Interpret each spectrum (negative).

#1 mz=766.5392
{"data": [[303.233, 100, "C20H31O2-"], [287.286, 26], [261.021, 5], [259.245, 7, "C19H31-"], [255.233, 48, "C16H31O2-"], [241.218, 11, "C15H29O2-"], [200.764, 5], [168.045, 6, "C11H6NO-"], [91.976, 21]]}
-> [M-H]- of C43H78NO8P; a weak lead is CCC=CCC=CCC=CCC=CCCCCCCC(=O)OCC(COP(=O)(O)OCCN(C)C)OC(=O)CCCCCCCCCCCCCCC or something close to it. RT = 551 s CE 27.5.
Chance of each structure for C43H78NO8P [M-H]-: CCCCCC=CCC=CCC=CCC=CCCCC(=O)OC(COC(=O)CCCCCCCCCCCCCCC)COP(=O)(O)OCCN(C)C (17%); CCC=CCC=CCC=CCC=CCCCCCCC(=O)OCC(COP(=O)(O)OCCN(C)C)OC(=O)CCCCCCCCCCCCCCC (6%); something else (77%)

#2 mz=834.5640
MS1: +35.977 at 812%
{"data": [[612.114, 14], [464.316, 26], [450.277, 15, "C25H41NO4P-"], [327.234, 100], [283.243, 29, "C21H31-"], [212.257, 14], [181.880, 13], [130.882, 13], [100.959, 16], [91.974, 41]]}
-> A weak lead: PC O-38:7, C46H80NO7P, [M+HCOO]-. RT = 555 s CE 27.5.

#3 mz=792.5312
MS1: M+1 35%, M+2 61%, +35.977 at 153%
{"data": [[480.311, 7], [329.252, 5, "C22H33O2-"], [303.233, 68, "C20H31O2-"], [281.249, 32, "C18H33O2-"], [279.233, 100, "C18H31O2-"], [259.243, 6, "C19H31-"], [255.234, 25, "C16H31O2-"], [237.811, 4], [224.069, 5], [185.937, 4, "C2H2ClNO5P-"], [168.044, 5], [108.849, 4], [91.980, 5], [91.975, 18], [85.899, 4], [84.103, 4], [71.085, 5], [61.037, 3]]}
-> A weak lead: PC 34:2, C42H80NO8P, [M+Cl]-. RT = 555 s CE 27.5.

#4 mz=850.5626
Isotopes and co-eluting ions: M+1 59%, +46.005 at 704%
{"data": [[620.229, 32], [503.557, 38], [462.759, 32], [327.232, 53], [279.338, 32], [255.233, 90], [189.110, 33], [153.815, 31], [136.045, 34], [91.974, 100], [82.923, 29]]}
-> Best ion formula, uncertain: C47H81NO10P-. RT = 555 s CE 27.5.

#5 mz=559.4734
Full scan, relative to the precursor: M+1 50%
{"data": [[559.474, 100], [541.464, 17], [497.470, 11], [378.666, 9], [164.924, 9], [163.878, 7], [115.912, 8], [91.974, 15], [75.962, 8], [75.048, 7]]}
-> Best ion formula, uncertain: C36H63O4-. RT = 555 s CE 27.5.

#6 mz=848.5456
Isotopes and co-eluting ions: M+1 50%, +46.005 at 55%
{"data": [[403.089, 22], [329.250, 79, "C22H33O2-"], [303.264, 22], [303.234, 100, "C20H31O2-"], [292.708, 18], [281.249, 62, "C18H33O2-"], [266.939, 17], [236.093, 20, "C12H14NO4-"], [154.197, 19], [91.978, 33], [91.973, 44]]}
-> Best ion formula, uncertain: C47H79NO10P-. RT = 564 s CE 27.5.
Chance of each structure for C46H78NO8P [M+HCOO]-: PE-NMe(18:2(9Z,12Z)/22:5(4Z,7Z,10Z,13Z,16Z)), CCCCCC=CCC=CCC=CCC=CCC=CCCC(=O)OC(COC(=O)CCCCCCCC=CCC=CCCCCC)COP(=O)(O)OCCNC (13%); CCCCCC=CCC=CCC=CCC=CCC=CCCC(=O)OCC(COP(=O)(O)OCCNC)OC(=O)CCCCCCCC=CCC=CCCCCC (7%); something else (80%)

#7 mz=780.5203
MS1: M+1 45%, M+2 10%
{"data": [[494.290, 7, "C23H45NO8P-"], [303.233, 100, "C20H31O2-"], [269.249, 8, "C17H33O2-"], [259.243, 9, "C19H31-"], [91.978, 6], [91.972, 4]]}
-> Best ion formula, uncertain: C43H75NO9P-. RT = 570 s CE 27.5.
Chance of each structure for C43H76NO9P [M-H]-: CCCCCC=CCC=CCC=CCC=CCCCC(=O)OC(COC(C)=O)COP(=O)(O)OCCNC(=O)CCCCCCCCCCCCCCC (21%); CCCCCC=CCC=CCC=CCC=CCCCC(=O)OCC(COP(=O)(O)OCCNC(=O)CCCCCCCCCCCCCCC)OC(C)=O (8%); something else (71%)

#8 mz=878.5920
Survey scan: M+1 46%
{"data": [[355.265, 21], [340.161, 8], [329.249, 23, "C22H33O2-"], [307.265, 34, "C20H35O2-"], [303.234, 100, "C20H31O2-"], [281.248, 43, "C18H33O2-"], [255.233, 16, "C16H31O2-"], [145.987, 6], [125.874, 8], [111.865, 8], [98.891, 8], [96.004, 6], [91.977, 57], [89.088, 7], [71.982, 7]]}
-> C49H85NO10P-; most likely C48H84NO8P as [M+HCOO]-. No structure assigned. Likely class: Glycerophospholipids. RT = 570 s CE 27.5.

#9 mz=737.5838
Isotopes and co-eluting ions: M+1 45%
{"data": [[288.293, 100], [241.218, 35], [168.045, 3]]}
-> Ranked ion formulas (unconfirmed): C39H82N2O8P- 0.18; C39H81N2O10- 0.10. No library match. RT = 574 s CE 27.5.

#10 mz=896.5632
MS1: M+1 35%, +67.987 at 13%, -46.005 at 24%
{"data": [[610.382, 13], [263.283, 13], [243.912, 12], [151.157, 12], [112.987, 100, "C4HO4-"], [91.977, 90], [89.025, 88, "C3H5O3-"], [68.900, 14]]}
-> Best ion formula, uncertain: C48H83NO12P-. This ion alone may not settle the call. RT = 575 s CE 27.5.

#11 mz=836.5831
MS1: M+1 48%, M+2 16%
{"data": [[466.331, 36], [327.233, 92], [283.244, 50, "C21H31-"], [91.976, 100]]}
-> Probably PC O-38:6, C46H82NO7P, as [M+HCOO]-. This scan alone may not settle the call. RT = 578 s CE 27.5.

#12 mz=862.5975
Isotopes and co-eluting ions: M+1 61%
{"data": [[802.580, 22, "C47H81NO7P-"], [561.117, 15], [548.955, 15], [492.345, 27, "C25H51NO6P-"], [392.058, 18], [327.232, 100], [283.244, 52, "C21H31-"], [279.234, 23, "C18H31O2-"], [244.909, 15], [184.196, 15], [173.065, 14], [91.978, 29], [91.972, 32]]}
-> Probably PC O-40:7, C48H84NO7P, as [M+HCOO]-. RT = 579 s CE 27.5.

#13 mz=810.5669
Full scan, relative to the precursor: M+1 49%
{"data": [[750.547, 5, "C43H77NO7P-"], [464.315, 15, "C23H47NO6P-"], [446.305, 4, "C23H45NO5P-"], [303.233, 100, "C20H31O2-"], [259.243, 8, "C19H31-"]]}
-> A weak lead: PC O-36:5, C44H80NO7P, [M+HCOO]-. RT = 585 s CE 27.5.

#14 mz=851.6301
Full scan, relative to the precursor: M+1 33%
{"data": [[826.666, 4], [791.608, 100, "C46H84N2O6P-"], [712.211, 3], [329.250, 4, "C22H33O2-"], [255.232, 5, "C16H31O2-"], [168.044, 63, "C4H11NO4P-"], [91.978, 18], [91.972, 8], [87.961, 5], [78.959, 19, "O3P-"]]}
-> A weak lead: SM 42:5;O2, C47H87N2O6P, [M+HCOO]-. RT = 585 s CE 27.5.

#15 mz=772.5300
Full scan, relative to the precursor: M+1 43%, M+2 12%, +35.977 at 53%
{"data": [[491.284, 19], [462.301, 54], [444.291, 31, "C23H43NO5P-"], [327.233, 100], [307.381, 16], [283.244, 63, "C21H31-"], [242.750, 15], [140.013, 23, "C2H7NO4P-"], [91.977, 58], [91.971, 33], [89.962, 14], [67.942, 12]]}
-> Best ion formula, uncertain: C45H75NO7P-. Likely class: Glycerophospholipids. RT = 585 s CE 27.5.

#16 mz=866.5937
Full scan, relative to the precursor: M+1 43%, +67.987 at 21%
{"data": [[783.870, 22], [525.266, 23, "C27H42O8P-"], [444.482, 22], [437.318, 21, "C26H46O3P-"], [329.250, 77, "C22H33O2-"], [304.934, 20], [303.233, 94, "C20H31O2-"], [295.266, 39, "C19H35O2-"], [255.234, 40, "C16H31O2-"], [112.988, 78, "C4HO4-"], [91.978, 100], [91.972, 72]]}
-> Best ion formula, uncertain: C48H85NO10P-. This scan alone may not settle the call. RT = 585 s CE 27.5.

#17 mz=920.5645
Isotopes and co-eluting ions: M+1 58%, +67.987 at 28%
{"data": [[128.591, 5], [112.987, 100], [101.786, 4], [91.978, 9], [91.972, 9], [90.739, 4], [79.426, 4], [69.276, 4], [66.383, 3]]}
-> Best ion formula, uncertain: C48H84NNaO12P-. This ion alone may not settle the call. RT = 589 s CE 27.5.

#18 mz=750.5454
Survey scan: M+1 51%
{"data": [[499.849, 5], [464.314, 14, "C23H47NO6P-"], [379.349, 5], [303.233, 100, "C20H31O2-"], [260.765, 5], [259.242, 12, "C19H31-"], [195.939, 5], [91.973, 17], [65.071, 4], [56.015, 4]]}
-> C43H77NO7P-; most likely C43H78NO7P as [M-H]-. No structure assigned. RT = 589 s CE 27.5.

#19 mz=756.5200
{"data": [[592.967, 3], [375.230, 3], [281.250, 6, "C18H33O2-"], [279.233, 100, "C18H31O2-"], [269.249, 17, "C17H33O2-"], [91.975, 13]]}
-> C41H75NO9P-; most likely C41H76NO9P as [M-H]-. No structure assigned. The spectrum may be mixed. RT = 589 s CE 27.5.

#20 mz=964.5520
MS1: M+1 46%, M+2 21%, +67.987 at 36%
{"data": [[915.971, 16], [204.759, 14], [189.039, 14, "C5H8F3O4-"], [112.987, 100], [91.977, 51]]}
-> Best ion formula, uncertain: C49H82F3NO12P-. This ion alone may not settle the call. RT = 589 s CE 27.5.

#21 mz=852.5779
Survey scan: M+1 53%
{"data": [[792.613, 100], [791.609, 7], [480.311, 8, "C23H47NO7P-"], [329.249, 80, "C22H33O2-"], [303.234, 10, "C20H31O2-"], [285.259, 21, "C21H33-"], [281.248, 4, "C18H33O2-"], [255.233, 48, "C16H31O2-"], [231.212, 4], [224.070, 4, "C7H15NO5P-"], [169.048, 5], [168.044, 62, "C4H11NO4P-"], [91.974, 6], [88.073, 5], [78.959, 21, "O3P-"]]}
-> Composition C47H83NO10P-; not identified further. Likely class: Glycerophospholipids. This scan alone may not settle the call. RT = 594 s CE 27.5.

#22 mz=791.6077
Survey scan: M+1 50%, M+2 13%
{"data": [[791.608, 91, "C46H84N2O6P- precursor"], [542.616, 5], [509.566, 6, "C35H73O-"], [503.761, 6], [448.790, 5], [281.247, 9], [279.046, 6], [168.044, 100, "C4H11NO4P-"], [91.976, 26], [87.960, 5], [78.959, 32, "O3P-"], [70.062, 4], [65.015, 4]]}
-> A weak lead: SM 41:5;O2, C46H85N2O6P, [M-H]-. RT = 595 s CE 27.5.

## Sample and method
Organism: Mus musculus
Mass spectrometer: Thermo Q Exactive Orbitrap
Sample metadata: material: blood plasma; medium: high-fat diet; treatment: vehicle; chromatography: Reversed phase; Thermo Acclaim C30 (150 x 2.1mm,3um); diet: HFD
Study: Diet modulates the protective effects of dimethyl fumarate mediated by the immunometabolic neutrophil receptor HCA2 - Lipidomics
